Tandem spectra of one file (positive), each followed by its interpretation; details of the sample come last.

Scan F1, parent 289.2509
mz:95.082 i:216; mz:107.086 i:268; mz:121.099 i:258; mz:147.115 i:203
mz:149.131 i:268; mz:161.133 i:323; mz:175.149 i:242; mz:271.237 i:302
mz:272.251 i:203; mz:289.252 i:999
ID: The ion is C20H33O+. It comes off at 6.0 min.

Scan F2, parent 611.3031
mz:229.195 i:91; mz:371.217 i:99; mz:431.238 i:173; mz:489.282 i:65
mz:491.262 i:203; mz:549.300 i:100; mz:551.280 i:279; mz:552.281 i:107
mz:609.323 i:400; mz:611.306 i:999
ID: Mass differences fit C2H4O2 to 551.280, C6H12O6 to 431.238. It comes off at 5.9 min.

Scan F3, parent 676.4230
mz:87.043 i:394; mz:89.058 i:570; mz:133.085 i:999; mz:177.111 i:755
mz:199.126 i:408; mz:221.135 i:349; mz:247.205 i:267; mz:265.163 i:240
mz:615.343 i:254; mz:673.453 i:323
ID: Ion formula probably C34H62NO12+. This scan alone may not settle the call. It comes off at 6.1 min.
Annotated peaks: 87.043 C4H7O2+ | 89.058 C4H9O2+ | 133.085 C6H13O3+ | 177.111 C8H17O4+ | 221.135 C10H21O5+ | 247.205 C17H27O+ | 265.163 C12H25O6+

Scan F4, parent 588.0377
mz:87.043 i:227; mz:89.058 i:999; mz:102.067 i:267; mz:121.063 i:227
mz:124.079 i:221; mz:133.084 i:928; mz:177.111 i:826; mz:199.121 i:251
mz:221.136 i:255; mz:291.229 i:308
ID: By mass alone: 89.058 C4H9O2+, 87.043 C4H7O2+. It comes off at 6.1 min.

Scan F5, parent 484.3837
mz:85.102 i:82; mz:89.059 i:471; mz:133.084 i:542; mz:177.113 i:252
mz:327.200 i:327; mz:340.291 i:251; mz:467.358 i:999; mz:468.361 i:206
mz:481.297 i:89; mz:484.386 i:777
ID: Ranked ion formulas (unconfirmed): C23H55N3O5P+ 0.24. By mass alone: 89.059 C4H9O2+. It comes off at 5.9 min.

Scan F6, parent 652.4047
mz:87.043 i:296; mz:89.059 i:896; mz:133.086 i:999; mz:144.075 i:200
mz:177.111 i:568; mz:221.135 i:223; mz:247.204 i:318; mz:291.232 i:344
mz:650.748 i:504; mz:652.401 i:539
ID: Ion formula probably C28H62NO15+. This scan alone may not settle the call. It comes off at 6.1 min.
Annotated peaks: 87.043 C4H7O2+ | 89.059 C4H9O2+ | 177.111 C8H17O4+ | 221.135 C10H21O5+ | 247.204 C17H27O+ | 652.401 C28H62NO15+ (precursor)

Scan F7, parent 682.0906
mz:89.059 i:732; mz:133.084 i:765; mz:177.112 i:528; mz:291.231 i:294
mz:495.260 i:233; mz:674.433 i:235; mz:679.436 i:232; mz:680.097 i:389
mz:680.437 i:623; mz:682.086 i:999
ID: By mass alone: 89.059 C4H9O2+. It comes off at 6.1 min.

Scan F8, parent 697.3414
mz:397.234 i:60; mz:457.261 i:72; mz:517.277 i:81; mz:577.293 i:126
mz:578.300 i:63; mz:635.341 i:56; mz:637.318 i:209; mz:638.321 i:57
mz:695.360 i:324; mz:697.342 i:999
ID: Mass differences fit C2H4O2 to 637.318, C6H12O6 to 517.277. It comes off at 6.0 min.

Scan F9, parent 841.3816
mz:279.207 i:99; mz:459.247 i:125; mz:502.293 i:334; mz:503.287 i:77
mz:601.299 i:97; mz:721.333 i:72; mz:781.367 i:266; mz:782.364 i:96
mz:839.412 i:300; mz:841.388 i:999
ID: Unknown. It comes off at 6.0 min.

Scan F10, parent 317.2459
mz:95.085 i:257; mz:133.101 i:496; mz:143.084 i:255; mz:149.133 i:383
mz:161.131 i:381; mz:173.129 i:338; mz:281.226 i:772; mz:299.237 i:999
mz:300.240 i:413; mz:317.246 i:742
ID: Likely formula C21H32O2 ([M+H]+, ion C21H33O2+). It comes off at 5.9 min.
Annotated peaks: 95.085 C7H11+ | 133.101 C10H13+ | 143.084 C11H11+ | 161.131 C12H17+ | 299.237 C21H31O+ loss of H2O | 317.246 C21H33O2+ (precursor)
Structure candidates for C21H32O2 [M+H]+, most likely first: 5beta-pregnan-3,20-dione, CC(=O)C1CCC2C3CCC4CC(=O)CCC4(C)C3CCC12C: 47% | CC(=O)C1CCC2C3CC(=O)C4CCCCC4(C)C3CCC12C: 7% | CC(=O)C1CCC2C3CCC4CCCC(=O)C4(C)C3CCC12C: 5% | CC(=O)C1CCC2C3CCC4CCCCC4(C)C3CC(=O)C12C: 3% | something else: 38%

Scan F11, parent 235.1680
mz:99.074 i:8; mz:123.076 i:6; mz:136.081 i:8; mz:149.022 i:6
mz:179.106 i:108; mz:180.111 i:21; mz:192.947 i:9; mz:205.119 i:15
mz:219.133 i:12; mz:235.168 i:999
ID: Likely formula C15H22O2 ([M+H]+, ion C15H23O2+). This scan alone may not settle the call. It comes off at 5.9 min.
Annotated peaks: 179.106 C11H15O2+ loss of C4H8 | 205.119 C13H17O2+ loss of C2H6 | 235.168 C15H23O2+ (precursor)

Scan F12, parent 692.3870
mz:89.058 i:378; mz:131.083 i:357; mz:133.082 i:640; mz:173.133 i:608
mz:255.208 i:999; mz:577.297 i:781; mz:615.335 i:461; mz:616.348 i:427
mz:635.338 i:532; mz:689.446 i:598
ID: Ion formula probably C33H58NO14+. This scan alone may not settle the call. It comes off at 6.0 min.
Annotated peaks: 89.058 C4H9O2+ | 255.208 C19H27+ | 577.297 C31H45O10+ | 615.335 C31H51O12+ loss of C2H7NO2 | 616.348 C27H54NO14+ loss of C6H4

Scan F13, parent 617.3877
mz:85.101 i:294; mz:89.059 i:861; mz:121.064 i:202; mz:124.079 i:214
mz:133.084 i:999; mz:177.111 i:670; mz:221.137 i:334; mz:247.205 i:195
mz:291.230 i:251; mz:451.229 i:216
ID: By mass alone: 89.059 C4H9O2+, 85.101 C6H13+. It comes off at 6.1 min.

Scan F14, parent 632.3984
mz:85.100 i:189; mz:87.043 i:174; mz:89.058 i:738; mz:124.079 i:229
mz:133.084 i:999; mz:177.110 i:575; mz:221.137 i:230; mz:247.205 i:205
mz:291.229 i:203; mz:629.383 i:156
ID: By mass alone: 89.058 C4H9O2+, 87.043 C4H7O2+, 85.100 C6H13+. It comes off at 6.1 min.

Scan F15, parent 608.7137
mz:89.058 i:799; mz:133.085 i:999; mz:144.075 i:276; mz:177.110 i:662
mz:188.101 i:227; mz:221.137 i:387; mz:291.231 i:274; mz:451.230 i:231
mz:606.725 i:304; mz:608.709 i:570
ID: By mass alone: 89.058 C4H9O2+. It comes off at 6.1 min.

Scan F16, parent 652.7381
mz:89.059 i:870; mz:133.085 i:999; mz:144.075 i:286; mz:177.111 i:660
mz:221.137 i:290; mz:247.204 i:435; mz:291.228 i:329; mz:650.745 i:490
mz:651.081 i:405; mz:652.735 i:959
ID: By mass alone: 89.059 C4H9O2+. It comes off at 6.1 min.

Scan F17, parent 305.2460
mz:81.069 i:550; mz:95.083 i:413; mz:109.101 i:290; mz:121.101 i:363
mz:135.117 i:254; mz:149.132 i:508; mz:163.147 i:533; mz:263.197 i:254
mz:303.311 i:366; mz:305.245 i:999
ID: Mass differences fit C3H6 to 263.197. By mass alone: 163.147 C12H19+, 149.132 C11H17+, 135.117 C10H15+, 121.101 C9H13+, 109.101 C8H13+. It comes off at 5.9 min.

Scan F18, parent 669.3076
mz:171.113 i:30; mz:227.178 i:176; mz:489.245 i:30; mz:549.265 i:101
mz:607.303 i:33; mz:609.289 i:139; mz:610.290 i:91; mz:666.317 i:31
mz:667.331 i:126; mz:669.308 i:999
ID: Ion formula probably C31H50NaO14+. It comes off at 5.8 min.
Annotated peaks: 227.178 C17H23+ | 489.245 C25H38NaO8+ | 607.303 C30H48NaO11+ loss of CH2O3 | 609.289 C31H45O12+ loss of H5NaO2 | 669.308 C31H50NaO14+ (precursor)

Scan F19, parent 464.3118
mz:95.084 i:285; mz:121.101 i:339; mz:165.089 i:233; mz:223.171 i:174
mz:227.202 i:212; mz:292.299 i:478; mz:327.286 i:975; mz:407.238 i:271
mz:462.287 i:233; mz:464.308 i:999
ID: Likely formula C23H46NO6P ([M+H]+, ion C23H47NO6P+). This scan alone may not settle the call. It comes off at 6.1 min.
Annotated peaks: 95.084 C7H11+ | 121.101 C9H13+ | 165.089 C10H13O2+ | 292.299 C20H38N+ | 327.286 C20H39O3+ | 464.308 C23H47NO6P+ (precursor)

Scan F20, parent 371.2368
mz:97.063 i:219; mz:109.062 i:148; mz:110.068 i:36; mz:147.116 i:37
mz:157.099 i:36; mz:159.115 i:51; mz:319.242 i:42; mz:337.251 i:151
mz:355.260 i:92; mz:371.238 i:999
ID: By mass alone: 159.115 C12H15+, 147.116 C11H15+. It comes off at 5.9 min.

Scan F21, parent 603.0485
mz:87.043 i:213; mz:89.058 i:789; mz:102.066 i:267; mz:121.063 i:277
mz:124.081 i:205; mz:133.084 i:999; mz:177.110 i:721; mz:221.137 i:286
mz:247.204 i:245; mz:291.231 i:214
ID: By mass alone: 89.058 C4H9O2+, 87.043 C4H7O2+. It comes off at 6.1 min.

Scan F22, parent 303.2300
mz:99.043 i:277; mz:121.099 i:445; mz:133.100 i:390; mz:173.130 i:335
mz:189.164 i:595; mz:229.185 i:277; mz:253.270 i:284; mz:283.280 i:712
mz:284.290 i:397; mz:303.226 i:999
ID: By mass alone: 133.100 C10H13+. It comes off at 5.8 min.

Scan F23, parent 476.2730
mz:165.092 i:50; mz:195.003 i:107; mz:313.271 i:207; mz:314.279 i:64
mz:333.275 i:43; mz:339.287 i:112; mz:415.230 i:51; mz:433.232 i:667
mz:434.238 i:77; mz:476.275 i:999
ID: Tentatively the lipid LPE 16:0 (C21H44NO7P, [M+Na]+). It comes off at 5.8 min.
Annotated peaks: 313.271 C19H37O3+ | 333.275 C20H38NaO2+ | 433.232 C19H39NaO7P+ loss of C2H5N | 476.275 C21H44NNaO7P+ (precursor)

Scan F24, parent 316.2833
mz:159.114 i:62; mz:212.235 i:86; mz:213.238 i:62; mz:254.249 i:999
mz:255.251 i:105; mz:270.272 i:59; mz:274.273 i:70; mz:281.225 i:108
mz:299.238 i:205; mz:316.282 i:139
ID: The ion is C18H38NO3+. This scan alone may not settle the call. It comes off at 6.0 min.

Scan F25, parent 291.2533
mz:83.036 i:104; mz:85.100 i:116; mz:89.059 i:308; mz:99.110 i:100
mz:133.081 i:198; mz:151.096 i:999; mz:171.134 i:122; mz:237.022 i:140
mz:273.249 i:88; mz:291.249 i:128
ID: Tentatively 2-[2-(2-decoxyethoxy)ethoxy]ethanol, CCCCCCCCCCOCCOCCOCCO or a related isomer (C16H34O4, [M+H]+). It comes off at 5.8 min.
Annotated peaks: 85.100 C6H13+ | 151.096 C6H15O4+ | 291.249 C16H35O4+ (precursor)
Structure candidates for C16H34O4 [M+H]+, most likely first: 2-[2-(2-decoxyethoxy)ethoxy]ethanol, CCCCCCCCCCOCCOCCOCCO: 52% | something else: 48%

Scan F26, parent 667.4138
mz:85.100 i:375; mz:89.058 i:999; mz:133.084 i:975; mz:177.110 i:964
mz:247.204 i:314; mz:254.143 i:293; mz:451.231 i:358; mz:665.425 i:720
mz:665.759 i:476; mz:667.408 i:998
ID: By mass alone: 89.058 C4H9O2+, 85.100 C6H13+. It comes off at 6.1 min.

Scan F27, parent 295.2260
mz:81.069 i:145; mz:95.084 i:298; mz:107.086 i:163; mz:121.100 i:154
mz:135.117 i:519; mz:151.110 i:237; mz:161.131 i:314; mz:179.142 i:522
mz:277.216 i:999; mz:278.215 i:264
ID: The ion is C18H31O3+. It comes off at 6.0 min.
Annotated peaks: 81.069 C6H9+ | 95.084 C7H11+ | 121.100 C9H13+ | 135.117 C10H15+ | 151.110 C10H15O+ | 161.131 C12H17+ | 179.142 C12H19O+

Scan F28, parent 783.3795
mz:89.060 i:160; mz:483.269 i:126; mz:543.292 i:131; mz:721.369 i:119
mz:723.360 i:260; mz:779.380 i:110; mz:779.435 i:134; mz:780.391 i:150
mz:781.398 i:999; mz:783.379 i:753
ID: By mass alone: 89.060 C4H9O2+. It comes off at 6.0 min.

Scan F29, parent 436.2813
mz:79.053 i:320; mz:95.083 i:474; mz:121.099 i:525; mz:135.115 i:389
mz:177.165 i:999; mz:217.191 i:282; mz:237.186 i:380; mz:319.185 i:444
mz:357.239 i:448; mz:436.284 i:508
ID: By mass alone: 79.053 C6H7+. It comes off at 5.8 min.

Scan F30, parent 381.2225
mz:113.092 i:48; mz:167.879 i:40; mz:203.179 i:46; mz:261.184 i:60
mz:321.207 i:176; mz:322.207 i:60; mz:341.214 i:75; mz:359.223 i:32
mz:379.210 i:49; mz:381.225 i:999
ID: Ion formula probably C19H34NaO6+. This scan alone may not settle the call. It comes off at 6.0 min.

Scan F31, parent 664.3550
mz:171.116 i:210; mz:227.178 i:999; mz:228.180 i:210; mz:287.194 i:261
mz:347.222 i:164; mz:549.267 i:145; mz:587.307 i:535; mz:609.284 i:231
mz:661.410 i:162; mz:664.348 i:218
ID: Ion formula probably C31H54NO14+. This ion alone may not settle the call. It comes off at 5.7 min.
Annotated peaks: 171.116 C13H15+ | 227.178 C17H23+ | 549.267 C29H41O10+ | 664.348 C31H54NO14+ (precursor)

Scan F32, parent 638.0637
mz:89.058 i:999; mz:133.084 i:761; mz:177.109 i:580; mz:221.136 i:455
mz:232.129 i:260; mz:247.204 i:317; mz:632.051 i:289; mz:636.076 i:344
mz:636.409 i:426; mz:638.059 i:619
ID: By mass alone: 89.058 C4H9O2+. It comes off at 6.1 min.

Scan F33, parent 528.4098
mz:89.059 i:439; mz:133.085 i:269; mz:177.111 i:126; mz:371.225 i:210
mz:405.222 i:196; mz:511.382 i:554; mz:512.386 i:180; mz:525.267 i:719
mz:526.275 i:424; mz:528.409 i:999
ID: Likely formula C26H54O9 ([M+NH4]+, ion C26H58NO9+). It comes off at 5.9 min.

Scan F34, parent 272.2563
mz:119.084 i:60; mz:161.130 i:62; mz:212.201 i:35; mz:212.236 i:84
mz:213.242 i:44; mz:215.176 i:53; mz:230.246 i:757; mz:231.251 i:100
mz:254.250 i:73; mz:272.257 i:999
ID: The ion is C16H34NO2+. This scan alone may not settle the call. It comes off at 6.0 min.
Annotated peaks: 119.084 C9H11+ | 212.236 C14H30N+ loss of C2H4O2 | 230.246 C14H32NO+ loss of C2H2O | 272.257 C16H34NO2+ (precursor)

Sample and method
Species: Homo sapiens
MS platform: maXis
Study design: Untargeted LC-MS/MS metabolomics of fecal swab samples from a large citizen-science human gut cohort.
Run details: extract: 90% ethanol, resuspended in 50% methanol; clinical group: unhealthy (not otherwise specified); material: feces
Study: AmericanGut3K dataset
MassIVE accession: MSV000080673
